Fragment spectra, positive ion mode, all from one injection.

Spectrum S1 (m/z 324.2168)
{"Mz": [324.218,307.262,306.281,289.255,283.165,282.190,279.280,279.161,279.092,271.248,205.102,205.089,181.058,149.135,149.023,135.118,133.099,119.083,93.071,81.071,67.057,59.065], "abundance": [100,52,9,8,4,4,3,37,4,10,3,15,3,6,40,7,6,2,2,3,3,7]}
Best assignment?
Tentative composition C18H30NO4+. A better scan would help confirm this. Retention time: 1.5 min.

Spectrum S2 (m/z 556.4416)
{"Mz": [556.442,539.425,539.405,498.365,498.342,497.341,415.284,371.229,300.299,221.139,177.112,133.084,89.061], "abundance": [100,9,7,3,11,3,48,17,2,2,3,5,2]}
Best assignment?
Tentative composition C28H62NO9+. Retention time: 1.6 min.

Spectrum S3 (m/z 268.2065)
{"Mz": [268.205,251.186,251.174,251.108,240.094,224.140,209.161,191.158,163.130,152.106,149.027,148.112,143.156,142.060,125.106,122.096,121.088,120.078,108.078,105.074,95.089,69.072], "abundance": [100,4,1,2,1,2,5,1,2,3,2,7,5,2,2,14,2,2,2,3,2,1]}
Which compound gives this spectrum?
Tentative composition C19H26N+. Retention time: 1.6 min.

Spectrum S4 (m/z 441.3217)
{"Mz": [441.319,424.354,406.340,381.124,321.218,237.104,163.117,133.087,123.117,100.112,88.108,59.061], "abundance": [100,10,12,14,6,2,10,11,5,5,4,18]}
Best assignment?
The ion is C25H45O6+. Another ion of the same compound would help confirm this. Retention time: 1.5 min.

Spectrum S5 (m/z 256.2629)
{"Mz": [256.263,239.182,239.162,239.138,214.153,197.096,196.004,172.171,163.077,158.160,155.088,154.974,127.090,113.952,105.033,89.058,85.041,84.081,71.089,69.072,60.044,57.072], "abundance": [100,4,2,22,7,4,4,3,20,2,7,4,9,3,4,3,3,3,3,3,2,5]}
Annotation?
Tentative composition C16H34NO+. Retention time: 1.5 min.

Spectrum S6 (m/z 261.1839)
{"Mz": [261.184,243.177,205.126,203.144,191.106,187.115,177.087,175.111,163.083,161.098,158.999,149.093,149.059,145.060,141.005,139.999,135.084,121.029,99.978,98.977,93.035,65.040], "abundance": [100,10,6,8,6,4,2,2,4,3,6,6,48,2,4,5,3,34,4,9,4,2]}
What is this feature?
Formula candidates: C17H25O2+ (38% of fragment height). Retention time: 1.5 min.

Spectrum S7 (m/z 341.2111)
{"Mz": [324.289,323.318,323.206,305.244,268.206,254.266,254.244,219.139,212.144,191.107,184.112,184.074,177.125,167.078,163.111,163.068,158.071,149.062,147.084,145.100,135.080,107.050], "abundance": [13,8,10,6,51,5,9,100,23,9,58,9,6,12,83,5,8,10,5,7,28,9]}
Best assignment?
Tentative composition C22H29O3+. A better scan would help confirm this. Retention time: 1.5 min.

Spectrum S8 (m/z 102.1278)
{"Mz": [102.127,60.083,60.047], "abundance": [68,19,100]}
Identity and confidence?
Tentative composition C6H16N+. Retention time: 1.6 min.

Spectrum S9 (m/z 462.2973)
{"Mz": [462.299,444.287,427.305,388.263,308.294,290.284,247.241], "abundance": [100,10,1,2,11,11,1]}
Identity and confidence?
Formula candidates: C23H45NO6P+ (94% of fragment height); C30H40NO3+ (94% of fragment height); C25H40N3O5+ (94% of fragment height). Neutral losses: H2O to 444.287. Retention time: 1.6 min.

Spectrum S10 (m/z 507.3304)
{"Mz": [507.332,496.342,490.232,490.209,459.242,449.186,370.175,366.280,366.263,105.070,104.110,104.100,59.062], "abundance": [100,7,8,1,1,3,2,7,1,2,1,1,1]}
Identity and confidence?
Tentative composition C27H48NaO7+. Another ion of the same compound would help confirm this. Retention time: 1.6 min.

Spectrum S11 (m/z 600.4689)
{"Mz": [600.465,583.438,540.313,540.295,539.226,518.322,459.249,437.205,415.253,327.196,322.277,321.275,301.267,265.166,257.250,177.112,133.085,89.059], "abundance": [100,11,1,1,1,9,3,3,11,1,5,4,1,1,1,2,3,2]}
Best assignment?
Likely Polidocanol, CCCCCCCCCCCCOCCOCCOCCOCCOCCOCCOCCOCCOCCO or a close isomer (C30H62O10, [M+NH4]+). Retention time: 1.6 min.
Ranked candidates for C30H62O10 [M+NH4]+: Polidocanol, CCCCCCCCCCCCOCCOCCOCCOCCOCCOCCOCCOCCOCCO: 0.74; other: 0.26

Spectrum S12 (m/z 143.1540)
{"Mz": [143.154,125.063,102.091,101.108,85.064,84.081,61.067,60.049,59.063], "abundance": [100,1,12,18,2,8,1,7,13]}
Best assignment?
Likely formula C8H18N2 ([M+H]+, ion C8H19N2+). Retention time: 1.6 min.

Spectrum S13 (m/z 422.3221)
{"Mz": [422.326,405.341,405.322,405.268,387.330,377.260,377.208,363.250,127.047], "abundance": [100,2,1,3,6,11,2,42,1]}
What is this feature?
Tentative composition C23H45NNaO4+. Class: Fatty Acyls. A better scan would help confirm this. Retention time: 1.5 min.

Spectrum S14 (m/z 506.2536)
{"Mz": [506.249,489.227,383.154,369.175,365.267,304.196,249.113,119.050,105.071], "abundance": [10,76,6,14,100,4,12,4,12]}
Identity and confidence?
Formula candidates: C22H40N3O8S+ (91% of fragment height). Neutral losses: NH3 to 489.227. Low-mass fragments fit 105.071 C8H9+. Retention time: 1.5 min.

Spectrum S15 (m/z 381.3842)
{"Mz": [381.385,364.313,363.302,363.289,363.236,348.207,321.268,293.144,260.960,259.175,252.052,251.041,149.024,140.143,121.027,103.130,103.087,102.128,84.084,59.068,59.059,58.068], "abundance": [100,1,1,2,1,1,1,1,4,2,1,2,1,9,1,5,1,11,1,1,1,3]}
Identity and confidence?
Low-mass fragments fit 140.143 C9H18N+, 103.087 C4H11N2O+, 102.128 C6H16N+, 59.059 C2H7N2+. Retention time: 1.5 min.

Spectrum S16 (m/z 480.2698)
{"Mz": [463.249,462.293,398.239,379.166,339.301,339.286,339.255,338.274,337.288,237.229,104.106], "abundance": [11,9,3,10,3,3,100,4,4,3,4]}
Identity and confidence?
Tentative composition C22H43NO8P+. A better scan would help confirm this. Retention time: 1.4 min.

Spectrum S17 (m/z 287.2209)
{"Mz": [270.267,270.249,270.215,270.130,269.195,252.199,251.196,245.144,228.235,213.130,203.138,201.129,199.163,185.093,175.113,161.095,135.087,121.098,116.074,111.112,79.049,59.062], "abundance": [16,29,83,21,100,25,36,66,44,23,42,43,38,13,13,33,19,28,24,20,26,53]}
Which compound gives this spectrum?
Tentative composition C16H31O4+. A better scan would help confirm this. Much of the strong signal is not assigned to this ion. Retention time: 1.6 min.

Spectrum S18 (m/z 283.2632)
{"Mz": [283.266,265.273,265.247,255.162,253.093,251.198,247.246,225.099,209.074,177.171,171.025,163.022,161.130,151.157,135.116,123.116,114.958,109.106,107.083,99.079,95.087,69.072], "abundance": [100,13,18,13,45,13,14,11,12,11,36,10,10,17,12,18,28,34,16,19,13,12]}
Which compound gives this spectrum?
Low-mass fragments fit 123.116 C9H15+. Retention time: 1.5 min.

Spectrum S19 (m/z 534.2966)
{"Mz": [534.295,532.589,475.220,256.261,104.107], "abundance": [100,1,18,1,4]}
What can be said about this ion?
A weak lead: LPC 16:0, C24H50NO7P, [M+K]+. Retention time: 1.6 min.

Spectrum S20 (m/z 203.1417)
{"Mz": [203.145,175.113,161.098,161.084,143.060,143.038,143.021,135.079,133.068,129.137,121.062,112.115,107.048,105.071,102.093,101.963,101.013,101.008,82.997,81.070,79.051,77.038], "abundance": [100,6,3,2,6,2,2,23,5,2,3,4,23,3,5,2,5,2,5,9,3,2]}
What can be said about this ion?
Tentative composition C14H19O+. A better scan would help confirm this. Retention time: 1.4 min.

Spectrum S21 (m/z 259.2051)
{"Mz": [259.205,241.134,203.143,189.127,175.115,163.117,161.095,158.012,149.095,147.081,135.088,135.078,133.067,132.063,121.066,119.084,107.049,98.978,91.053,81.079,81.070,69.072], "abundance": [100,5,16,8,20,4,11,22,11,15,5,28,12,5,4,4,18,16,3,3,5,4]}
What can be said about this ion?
Tentative composition C18H27O+. A better scan would help confirm this. Retention time: 1.6 min.

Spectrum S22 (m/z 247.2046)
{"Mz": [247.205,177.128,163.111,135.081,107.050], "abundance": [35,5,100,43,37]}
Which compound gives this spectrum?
Tentative composition C17H27O+. Retention time: 1.5 min.

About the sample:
Organism or sample type: Mus musculus
Study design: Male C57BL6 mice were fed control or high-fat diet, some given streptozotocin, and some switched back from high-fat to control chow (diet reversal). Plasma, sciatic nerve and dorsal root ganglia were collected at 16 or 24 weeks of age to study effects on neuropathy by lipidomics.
Treatment: high-fat diet
Material: dorsal root ganglia
Strain: C57BL/6
Time: 24 weeks of age
Project: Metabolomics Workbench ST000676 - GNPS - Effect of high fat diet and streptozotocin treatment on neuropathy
